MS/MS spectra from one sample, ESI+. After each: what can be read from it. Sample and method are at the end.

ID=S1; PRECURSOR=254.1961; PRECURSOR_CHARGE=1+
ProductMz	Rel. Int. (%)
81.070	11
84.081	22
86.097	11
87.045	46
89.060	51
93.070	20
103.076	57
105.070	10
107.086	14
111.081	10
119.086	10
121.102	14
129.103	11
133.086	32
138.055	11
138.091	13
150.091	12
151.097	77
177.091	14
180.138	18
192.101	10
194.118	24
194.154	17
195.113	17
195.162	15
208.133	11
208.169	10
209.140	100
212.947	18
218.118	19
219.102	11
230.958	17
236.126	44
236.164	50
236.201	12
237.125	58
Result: Tentative composition C11H28NO5+. A better scan would help confirm this. RT 163 s.

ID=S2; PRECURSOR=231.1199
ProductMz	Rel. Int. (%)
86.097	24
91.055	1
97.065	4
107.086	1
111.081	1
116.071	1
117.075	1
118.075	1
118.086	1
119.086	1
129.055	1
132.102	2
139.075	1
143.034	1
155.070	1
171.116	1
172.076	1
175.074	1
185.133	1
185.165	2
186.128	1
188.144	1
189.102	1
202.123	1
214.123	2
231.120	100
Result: No formula scored well. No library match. RT 144 s.

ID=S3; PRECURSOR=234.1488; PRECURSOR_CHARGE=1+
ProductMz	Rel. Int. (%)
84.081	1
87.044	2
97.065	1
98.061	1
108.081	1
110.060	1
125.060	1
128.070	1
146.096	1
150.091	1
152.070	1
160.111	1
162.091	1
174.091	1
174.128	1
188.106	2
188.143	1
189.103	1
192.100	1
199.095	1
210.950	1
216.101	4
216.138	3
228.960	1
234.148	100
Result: Ion formula C14H20NO2+; adduct and structure open. (p = 0.95). RT 154 s.
Fragment ions: 234.148 precursor; 216.138 C14H18NO+ (H2O lost); 188.143 C13H18N+ (CH2O2 lost); 174.128 C12H16N+ (C2H4O2 lost); 152.070 C8H10NO2+ (C6H10 lost); 146.096 C10H12N+ (C4H8O2 lost); 128.070 C6H10NO2+; 125.060 C7H9O2+; 110.060 C6H8NO+; 108.081 C7H10N+; 98.061 C5H8NO+; 97.065 C6H9O+; 87.044 C4H7O2+; 84.081 C5H10N+

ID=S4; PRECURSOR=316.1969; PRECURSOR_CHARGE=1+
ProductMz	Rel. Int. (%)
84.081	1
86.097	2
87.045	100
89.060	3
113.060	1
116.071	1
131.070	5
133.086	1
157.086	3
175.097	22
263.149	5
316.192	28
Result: Tentative composition C12H30NO8+. (p = 0.66). RT 157 s.
Fragment ions: 263.149 C12H23O6+ (2 H2O + NH3 lost); 131.070 C6H11O3+; 87.045 C4H7O2+

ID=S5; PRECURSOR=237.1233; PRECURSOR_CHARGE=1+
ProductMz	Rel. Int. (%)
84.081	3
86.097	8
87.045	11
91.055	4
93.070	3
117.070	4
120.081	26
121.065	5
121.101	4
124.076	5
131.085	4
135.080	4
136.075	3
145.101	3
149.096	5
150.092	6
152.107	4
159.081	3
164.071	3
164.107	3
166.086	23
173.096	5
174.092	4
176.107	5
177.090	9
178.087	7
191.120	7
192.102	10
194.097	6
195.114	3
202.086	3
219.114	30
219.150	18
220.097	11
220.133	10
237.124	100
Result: C12H17N2O3+; most likely C12H16N2O3 as [M+H]+. No structure assigned. (p = 0.84). RT 164 s.
Candidates for C12H16N2O3 [M+H]+, with the chance of each: 0.19 beta-Ala-Phe, NCCC(=O)NC(Cc1ccccc1)C(=O)O; 0.19 Ala-phe, CC(N)C(=O)NC(Cc1ccccc1)C(=O)O; 0.62 other
Fragment ions: 237.124 precursor; 220.097 C12H14NO3+ (NH3 lost); 219.114 C12H15N2O2+ (H2O lost); 195.114 C10H15N2O2+ (C2H2O lost); 192.102 C11H14NO2+ (CH3NO lost); 178.087 C10H12NO2+ (C2H5NO lost); 176.107 C11H14NO+ (CH3NO2 lost); 174.092 C11H12NO+ (CH5NO2 lost); 166.086 C9H12NO2+ (C3H5NO lost); 164.107 C10H14NO+ (C2H3NO2 lost); 164.071 C9H10NO2+ (C3H7NO lost); 159.081 C11H11O+ (CH6N2O2 lost); 152.107 C9H14NO+ (C3H3NO2 lost); 150.092 C9H12NO+ (C3H5NO2 lost); 149.096 C10H13O+ (C2H4N2O2 lost); 145.101 C11H13+ (CH4N2O3 lost); 136.075 C8H10NO+; 135.080 C9H11O+; 131.085 C10H11+; 124.076 C7H10NO+; 121.101 C9H13+; 121.065 C8H9O+; 120.081 C8H10N+; 117.070 C9H9+; 93.070 C7H9+; 91.055 C7H7+; 87.045 C4H7O2+; 86.097 C5H12N+; 84.081 C5H10N+

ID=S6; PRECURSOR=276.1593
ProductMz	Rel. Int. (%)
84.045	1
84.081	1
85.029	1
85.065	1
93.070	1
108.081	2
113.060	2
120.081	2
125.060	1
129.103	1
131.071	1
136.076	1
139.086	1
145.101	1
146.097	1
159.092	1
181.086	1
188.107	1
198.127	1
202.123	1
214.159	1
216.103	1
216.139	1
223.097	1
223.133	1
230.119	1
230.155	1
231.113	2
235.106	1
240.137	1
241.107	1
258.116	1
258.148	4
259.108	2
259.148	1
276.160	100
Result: Ion formula C16H22NO3+; adduct and structure open. (p = 1.00). RT 159 s.
Candidates for C16H21NO3 [M+H]+, with the chance of each: 0.11 Annotine, CC12CC34C5CCCN3CC=CC4(O)C1CC5OC2=O; 0.06 O=C1CC2=C(CCCN3CCC4=CCC(O)CC423)CO1; 0.05 Annotinine, CC1CC23C4CCCN2CC2OC2C13C1CC4OC1=O; 0.05 CCCC12C3CCCN1C=CC(=O)C2C1CC3OC1=O; 0.73 other
Fragment ions: 276.160 precursor; 230.155 C15H20NO+ (CH2O2 lost); 230.119 C14H16NO2+ (C2H6O lost); 223.133 C13H19O3+ (C3H3N lost); 216.139 C14H18NO+ (C2H4O2 lost); 216.103 C13H14NO2+ (C3H8O lost); 214.159 C15H20N+ (CH2O3 lost); 202.123 C13H16NO+ (C3H6O2 lost); 198.127 C14H16N+ (C2H6O3 lost); 188.107 C12H14NO+ (C4H8O2 lost); 181.086 C10H13O3+ (C6H9N lost); 146.097 C10H12N+; 145.101 C11H13+; 136.076 C8H10NO+; 131.071 C6H11O3+; 125.060 C7H9O2+; 120.081 C8H10N+; 113.060 C6H9O2+; 108.081 C7H10N+; 93.070 C7H9+; 85.065 C5H9O+; 85.029 C4H5O2+; 84.081 C5H10N+; 84.045 C4H6NO+

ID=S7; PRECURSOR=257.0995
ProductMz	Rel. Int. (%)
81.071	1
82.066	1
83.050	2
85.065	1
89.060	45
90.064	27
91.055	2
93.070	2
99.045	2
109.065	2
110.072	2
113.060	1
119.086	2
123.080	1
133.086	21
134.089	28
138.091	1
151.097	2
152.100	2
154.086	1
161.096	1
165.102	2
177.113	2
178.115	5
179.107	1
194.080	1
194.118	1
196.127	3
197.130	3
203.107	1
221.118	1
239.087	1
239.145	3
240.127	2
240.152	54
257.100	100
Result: Tentative composition C10H18NaO6+. This ion alone may not settle the call. RT 149 s.

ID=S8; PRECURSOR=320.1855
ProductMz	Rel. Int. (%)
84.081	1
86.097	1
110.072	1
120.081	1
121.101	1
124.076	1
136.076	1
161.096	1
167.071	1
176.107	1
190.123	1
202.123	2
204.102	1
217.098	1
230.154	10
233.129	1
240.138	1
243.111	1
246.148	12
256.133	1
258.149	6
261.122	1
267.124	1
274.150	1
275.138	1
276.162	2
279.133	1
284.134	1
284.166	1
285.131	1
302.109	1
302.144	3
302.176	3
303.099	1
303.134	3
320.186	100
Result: Ion formula C18H26NO4+; adduct and structure open. RT 164 s.

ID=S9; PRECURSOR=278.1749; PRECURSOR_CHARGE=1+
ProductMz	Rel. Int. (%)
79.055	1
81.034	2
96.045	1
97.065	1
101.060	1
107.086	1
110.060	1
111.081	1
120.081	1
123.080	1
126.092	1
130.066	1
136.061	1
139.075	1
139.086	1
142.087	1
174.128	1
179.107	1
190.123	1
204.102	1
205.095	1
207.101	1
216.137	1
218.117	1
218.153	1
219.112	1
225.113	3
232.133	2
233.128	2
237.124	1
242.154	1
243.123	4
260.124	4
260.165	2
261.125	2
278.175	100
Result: Tentative composition C16H24NO3+. (p = 0.85). RT 143 s.
Fragment ions: 278.175 precursor; 260.165 C16H22NO2+ (H2O lost); 242.154 C16H20NO+ (2 H2O lost); 232.133 C14H18NO2+ (C2H6O lost); 218.117 C13H16NO2+ (C3H8O lost); 204.102 C12H14NO2+ (C4H10O lost); 190.123 C12H16NO+ (C4H8O2 lost); 179.107 C11H15O2+ (C5H9NO lost); 174.128 C12H16N+; 142.087 C7H12NO2+; 139.075 C8H11O2+; 130.066 C9H8N+; 126.092 C7H12NO+; 123.080 C8H11O+; 120.081 C8H10N+; 111.081 C7H11O+; 110.060 C6H8NO+; 107.086 C8H11+; 101.060 C5H9O2+; 97.065 C6H9O+; 96.045 C5H6NO+; 81.034 C5H5O+; 79.055 C6H7+

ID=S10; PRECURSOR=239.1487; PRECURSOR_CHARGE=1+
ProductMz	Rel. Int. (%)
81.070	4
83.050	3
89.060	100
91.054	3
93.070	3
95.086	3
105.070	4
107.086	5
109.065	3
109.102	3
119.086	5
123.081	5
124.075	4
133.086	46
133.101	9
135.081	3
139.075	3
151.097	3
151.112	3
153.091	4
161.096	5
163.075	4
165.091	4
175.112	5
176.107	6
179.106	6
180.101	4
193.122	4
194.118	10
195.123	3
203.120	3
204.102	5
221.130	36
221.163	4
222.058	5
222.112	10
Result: Fragments with one fitting formula: 133.086 C6H13O3+, 89.060 C4H9O2+. Commonly read as 133.086 (polyethylene glycol unit), 89.060 (polyethylene glycol unit), though other structures fit. No formula scored well. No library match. RT 158 s.

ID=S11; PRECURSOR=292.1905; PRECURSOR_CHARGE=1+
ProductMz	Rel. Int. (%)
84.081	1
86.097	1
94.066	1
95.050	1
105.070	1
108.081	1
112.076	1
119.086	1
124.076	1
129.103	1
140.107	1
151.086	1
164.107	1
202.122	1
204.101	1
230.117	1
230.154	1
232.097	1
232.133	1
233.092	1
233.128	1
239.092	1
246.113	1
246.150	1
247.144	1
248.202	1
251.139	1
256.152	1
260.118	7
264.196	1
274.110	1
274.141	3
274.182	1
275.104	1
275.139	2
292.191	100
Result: Tentative composition C17H26NO3+. RT 157 s.

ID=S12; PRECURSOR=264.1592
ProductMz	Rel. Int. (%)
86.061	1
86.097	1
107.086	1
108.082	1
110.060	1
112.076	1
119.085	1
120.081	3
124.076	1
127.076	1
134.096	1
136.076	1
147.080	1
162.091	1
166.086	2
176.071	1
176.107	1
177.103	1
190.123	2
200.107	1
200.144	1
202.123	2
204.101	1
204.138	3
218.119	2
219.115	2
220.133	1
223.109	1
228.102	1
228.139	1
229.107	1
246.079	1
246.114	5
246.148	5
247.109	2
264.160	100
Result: C15H22NO3+; most likely C15H21NO3 as [M+H]+. No structure assigned. (p = 0.82). RT 143 s.
Fragment ions: 264.160 precursor; 228.139 C15H18NO+ (2 H2O lost); 220.133 C13H18NO2+ (C2H4O lost); 218.119 C13H16NO2+ (C2H6O lost); 202.123 C13H16NO+ (C2H6O2 lost); 200.144 C14H18N+ (CH2O2 + H2O lost); 200.107 C13H14NO+ (C2H8O2 lost); 190.123 C12H16NO+ (C3H6O2 lost); 176.107 C11H14NO+ (C4H8O2 lost); 176.071 C10H10NO2+ (C5H12O lost); 166.086 C9H12NO2+ (C6H10O lost); 162.091 C10H12NO+; 147.080 C10H11O+; 136.076 C8H10NO+; 134.096 C9H12N+; 127.076 C7H11O2+; 124.076 C7H10NO+; 120.081 C8H10N+; 119.085 C9H11+; 112.076 C6H10NO+; 110.060 C6H8NO+; 108.082 C7H10N+; 107.086 C8H11+; 86.097 C5H12N+; 86.061 C4H8NO+

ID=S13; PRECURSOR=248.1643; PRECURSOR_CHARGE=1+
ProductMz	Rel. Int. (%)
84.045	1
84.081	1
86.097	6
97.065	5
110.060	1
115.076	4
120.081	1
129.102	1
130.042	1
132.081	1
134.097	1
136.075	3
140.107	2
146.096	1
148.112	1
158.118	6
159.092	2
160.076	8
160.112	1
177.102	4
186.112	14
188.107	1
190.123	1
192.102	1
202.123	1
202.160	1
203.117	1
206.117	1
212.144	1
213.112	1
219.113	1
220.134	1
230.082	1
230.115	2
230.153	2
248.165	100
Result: Ion formula C15H22NO2+; adduct and structure open. (p = 0.99). RT 158 s.
Candidates for C15H21NO2 [M+H]+, with the chance of each: 0.07 Ciclafrine, Oc1cccc(C2CNC3(CCCCCC3)O2)c1; 0.03 Cc1cc(=O)c(N)cc2c1CC(C(C)(C)O)CC2; 0.90 other
Fragment ions: 248.165 precursor; 220.134 C13H18NO2+ (C2H4 lost); 212.144 C15H18N+ (2 H2O lost); 206.117 C12H16NO2+ (C3H6 lost); 202.160 C14H20N+ (CH2O2 lost); 202.123 C13H16NO+ (C2H6O lost); 192.102 C11H14NO2+ (C4H8 lost); 190.123 C12H16NO+ (C3H6O lost); 188.107 C12H14NO+ (C3H8O lost); 160.112 C11H14N+ (C4H8O2 lost); 160.076 C10H10NO+ (C5H12O lost); 158.118 C8H16NO2+ (C7H6 lost); 146.096 C10H12N+; 140.107 C8H14NO+; 136.075 C8H10NO+; 134.097 C9H12N+; 132.081 C9H10N+; 120.081 C8H10N+; 115.076 C6H11O2+; 110.060 C6H8NO+; 97.065 C6H9O+; 86.097 C5H12N+; 84.081 C5H10N+; 84.045 C4H6NO+

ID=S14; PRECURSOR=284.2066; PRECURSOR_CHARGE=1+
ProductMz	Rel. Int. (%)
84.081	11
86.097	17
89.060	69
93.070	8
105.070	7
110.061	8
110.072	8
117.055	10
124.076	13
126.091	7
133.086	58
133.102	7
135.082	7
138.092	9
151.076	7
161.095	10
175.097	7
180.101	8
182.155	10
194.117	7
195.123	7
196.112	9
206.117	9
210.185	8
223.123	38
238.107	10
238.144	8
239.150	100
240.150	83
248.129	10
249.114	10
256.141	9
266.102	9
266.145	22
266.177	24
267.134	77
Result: Ion formula C12H30NO6+; adduct and structure open. A better scan would help confirm this. RT 157 s.

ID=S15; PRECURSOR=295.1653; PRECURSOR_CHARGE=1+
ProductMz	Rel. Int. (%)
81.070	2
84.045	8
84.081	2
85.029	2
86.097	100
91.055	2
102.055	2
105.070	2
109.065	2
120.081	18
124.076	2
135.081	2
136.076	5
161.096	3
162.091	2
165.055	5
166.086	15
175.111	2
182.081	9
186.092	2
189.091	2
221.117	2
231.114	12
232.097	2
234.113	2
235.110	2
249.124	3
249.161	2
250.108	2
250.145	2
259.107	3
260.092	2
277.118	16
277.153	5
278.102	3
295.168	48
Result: Tentatively H-Leu-Tyr-OH, CC(C)CC(N)C(=O)NC(Cc1ccc(O)cc1)C(=O)O or a related isomer (C15H22N2O4, [M+H]+). (p = 0.54). RT 155 s.
Candidates for C15H22N2O4 [M+H]+, with the chance of each: 0.54 H-Leu-Tyr-OH, CC(C)CC(N)C(=O)NC(Cc1ccc(O)cc1)C(=O)O; 0.11 Ile-Tyr, CCC(C)C(N)C(=O)NC(Cc1ccc(O)cc1)C(=O)O; 0.35 other
Fragment ions: 295.168 precursor; 231.114 C13H15N2O2+ (C2H8O2 lost); 182.081 C9H12NO3+; 166.086 C9H12NO2+; 165.055 C9H9O3+; 136.076 C8H10NO+; 120.081 C8H10N+; 86.097 C5H12N+; 84.045 C4H6NO+

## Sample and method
Source given for the study: environmental samples
Acquired on: Q Exactive
Preparation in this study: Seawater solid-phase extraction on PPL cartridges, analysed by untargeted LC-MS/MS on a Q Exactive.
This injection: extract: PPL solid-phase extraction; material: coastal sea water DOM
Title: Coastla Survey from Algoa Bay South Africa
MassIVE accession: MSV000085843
